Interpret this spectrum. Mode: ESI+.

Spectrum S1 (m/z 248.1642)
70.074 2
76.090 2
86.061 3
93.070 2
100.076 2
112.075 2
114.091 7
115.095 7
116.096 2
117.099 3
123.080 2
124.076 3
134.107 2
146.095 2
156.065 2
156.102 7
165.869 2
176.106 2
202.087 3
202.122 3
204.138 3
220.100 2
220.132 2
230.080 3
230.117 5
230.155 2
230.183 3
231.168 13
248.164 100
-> Mass differences fit H2O to 230.155, C2H6O to 202.122. Low-mass fragments fit 114.091 C6H12NO+, 100.076 C5H10NO+, 86.061 C4H8NO+. No formula scored well. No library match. RT 85 s.

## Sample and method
Source given for the study: environmental samples
Instrument: Q Exactive
Setting: shipboard incubation experiment
Material: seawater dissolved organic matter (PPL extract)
Method: LC-MS/MS positive mode, Q Exactive
Project: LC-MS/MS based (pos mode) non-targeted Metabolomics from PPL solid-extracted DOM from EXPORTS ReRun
